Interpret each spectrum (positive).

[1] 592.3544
86.0965; 37 / 87.0442; 61 "C4H7O2+"
89.0599; 395 "C4H9O2+" / 117.0548; 1000 "C5H9O3+"
133.0861; 302 "C6H13O3+" / 161.0811; 121 "C7H13O4+"
177.1125; 73 "C8H17O4+" / 575.3259; 22
What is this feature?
Likely COC(=O)COCCOCCOCCOCCOCCOCCOCCOCCOCCOCCOCCO (C25H50O14, [M+NH4]+). Class: Carboxylic acids and derivatives. Estimated probability 0.74. It comes off at 5.1 min.
Candidates for C25H50O14 [M+NH4]+, with the chance of each: 0.74 COC(=O)COCCOCCOCCOCCOCCOCCOCCOCCOCCOCCOCCO; 0.26 not listed

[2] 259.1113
81.0702; 25 / 86.0967; 34
93.0699; 26 / 96.0808; 41 "C6H10N+ (loss of C5H9NO3S)"
97.0399; 46 "C4H5N2O+ (loss of C7H14O2S)" / 101.0599; 24
111.0442; 27 / 121.0647; 29
122.0601; 33 / 124.0759; 482 "C7H10NO+ (loss of C4H9NO2S)"
135.0806; 32 / 136.0759; 105 "C8H10NO+ (loss of C3H9NO2S)"
144.0446; 41 "C9H6NO+ (loss of C2H13NO2S)" / 145.1014; 23
149.0965; 38 / 163.0759; 28
164.0791; 24 / 166.0685; 28
167.0528; 29 / 168.1388; 25
171.1171; 22 / 181.0864; 34
184.0790; 23 / 199.0919; 22
209.0765; 34 / 227.0853; 1000 "C10H15N2O2S+ (loss of CH4O)"
241.1066; 35 / 259.1110; 273 "C11H19N2O3S+ precursor"
Best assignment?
Likely COC(=O)CCCCC1SCC2NC(=O)NC21 or a close isomer (C11H18N2O3S, [M+H]+). Class: Biotin and derivatives. Estimated probability 0.76. It comes off at 5.1 min.
Candidates for C11H18N2O3S [M+H]+, with the chance of each: 0.18 COC(=O)CCCCC1SCC2NC(=O)NC21; 0.82 not listed

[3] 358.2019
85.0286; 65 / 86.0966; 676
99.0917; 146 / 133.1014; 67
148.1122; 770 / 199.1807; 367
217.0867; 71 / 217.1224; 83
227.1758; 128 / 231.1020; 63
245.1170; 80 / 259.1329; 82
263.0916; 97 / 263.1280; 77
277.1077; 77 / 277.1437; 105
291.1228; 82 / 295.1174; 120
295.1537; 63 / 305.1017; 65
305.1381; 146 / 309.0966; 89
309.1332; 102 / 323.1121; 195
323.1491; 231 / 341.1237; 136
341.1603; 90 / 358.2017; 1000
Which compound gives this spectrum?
Tentative composition C21H28NO4+. This ion alone may not settle the call. It comes off at 5.1 min.

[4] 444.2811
83.0858; 161 "C6H11+" / 86.0967; 98
87.0442; 169 "C4H7O2+" / 89.0599; 1000 "C4H9O2+"
101.0599; 896 "C5H9O2+" / 113.0598; 241 "C6H9O2+"
117.0548; 304 "C5H9O3+" / 133.0861; 810 "C6H13O3+"
177.1122; 223 "C8H17O4+" / 257.1175; 97
271.0993; 101 / 285.1125; 138
289.1078; 112 / 303.1230; 154
313.1064; 128 / 317.1385; 140
331.1175; 197 / 345.1330; 144
349.1286; 205 / 359.1118; 102
363.1443; 227 / 377.1218; 154
381.1555; 142 / 391.1349; 233
395.1318; 162 / 395.2202; 99
409.1468; 288 / 427.1604; 108
Annotation?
Likely formula C19H38O10 ([M+NH4]+, ion C19H42NO10+). A better scan would help confirm this. Estimated probability 0.83. It comes off at 5.2 min.

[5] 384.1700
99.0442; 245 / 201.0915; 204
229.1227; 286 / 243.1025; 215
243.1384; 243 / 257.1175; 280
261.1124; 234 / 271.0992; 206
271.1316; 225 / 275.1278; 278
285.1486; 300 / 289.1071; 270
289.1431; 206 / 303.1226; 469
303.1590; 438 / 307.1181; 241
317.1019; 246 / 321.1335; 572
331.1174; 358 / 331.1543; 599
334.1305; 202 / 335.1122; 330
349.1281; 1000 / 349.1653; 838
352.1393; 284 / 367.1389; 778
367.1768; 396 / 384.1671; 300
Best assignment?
Likely metal adduct ion. Estimated probability 0.78. It comes off at 5.2 min.

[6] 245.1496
79.0546; 149 "C6H7+ (loss of C5H14N2O4)" / 81.0702; 272 "C6H9+ (loss of C5H12N2O4)"
93.0700; 220 "C7H9+ (loss of C4H12N2O4)" / 95.0856; 243 "C7H11+ (loss of C4H10N2O4)"
97.0650; 150 "C6H9O+ (loss of C5H12N2O3)" / 101.0598; 181 "C5H9O2+ (loss of C6H12N2O2)"
107.0857; 256 "C8H11+ (loss of C3H10N2O4)" / 109.1013; 436 "C8H13+ (loss of C3H8N2O4)"
111.0442; 244 "C6H7O2+ (loss of C5H14N2O2)" / 119.0857; 124 "C9H11+ (loss of C2H10N2O4)"
123.0807; 146 "C8H11O+ (loss of C3H10N2O3)" / 123.1169; 230 "C9H15+ (loss of C2H6N2O4)"
133.1014; 230 "C10H13+ (loss of CH8N2O4)" / 135.0805; 140 "C9H11O+ (loss of C2H10N2O3)"
151.1120; 436 "C10H15O+ (loss of CH6N2O3)" / 153.1107; 288
156.1024; 319 "C8H14NO2+ (loss of C3H7NO2)" / 157.1007; 140
167.0709; 195 "C9H11O3+ (loss of C2H10N2O)" / 170.1179; 339 "C9H16NO2+ (loss of C2H5NO2)"
171.1212; 1000 / 177.0915; 124
183.1384; 270 / 185.1286; 520 "C9H17N2O2+ (loss of C2H4O2)"
195.1027; 143 / 199.1121; 144
203.1472; 124 / 213.1287; 139
Annotation?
The ion is C11H21N2O4+. A better scan would help confirm this. Estimated probability 0.97. It comes off at 5.2 min.

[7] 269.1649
89.0598; 280 / 105.0700; 290 "C8H9+ (loss of C9H12N2O)"
107.0857; 21 / 122.0965; 54 "C8H12N+ (loss of C9H9NO)"
139.0753; 26 / 148.0758; 111 "C9H10NO+ (loss of C8H11N)"
149.0967; 21 / 153.0911; 21
163.0752; 24 / 177.0912; 29
177.1273; 21 / 181.0861; 70
191.1068; 30 / 195.1381; 57
237.1487; 48 / 251.1277; 21
252.0513; 50 / 252.1385; 1000 "C17H18NO+ (loss of NH3)"
What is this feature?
Likely formula C17H20N2O ([M+H]+, ion C17H21N2O+). A better scan would help confirm this. Estimated probability 0.84. It comes off at 5.2 min.
Candidates for C17H20N2O [M+H]+, with the chance of each: 0.29 2-(2-aminoethyl)-N-(2-phenylethyl)benzamide, NCCc1ccccc1C(=O)NCCc1ccccc1; 0.03 2-[2-(aminomethyl)phenyl]-N-(2-phenylethyl)acetamide, NCc1ccccc1CC(=O)NCCc1ccccc1; 0.68 not listed

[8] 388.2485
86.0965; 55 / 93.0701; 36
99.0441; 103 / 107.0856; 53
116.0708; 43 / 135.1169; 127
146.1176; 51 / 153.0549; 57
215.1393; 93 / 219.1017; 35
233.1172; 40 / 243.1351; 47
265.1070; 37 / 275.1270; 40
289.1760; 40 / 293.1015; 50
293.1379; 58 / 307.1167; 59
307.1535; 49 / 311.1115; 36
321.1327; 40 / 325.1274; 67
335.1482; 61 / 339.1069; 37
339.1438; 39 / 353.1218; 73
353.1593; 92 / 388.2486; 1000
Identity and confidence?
Tentative composition C23H34NO4+. A better scan would help confirm this. It comes off at 5.2 min.

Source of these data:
Source given for the study: environmental samples
Instrument: Q Exactive
Sample: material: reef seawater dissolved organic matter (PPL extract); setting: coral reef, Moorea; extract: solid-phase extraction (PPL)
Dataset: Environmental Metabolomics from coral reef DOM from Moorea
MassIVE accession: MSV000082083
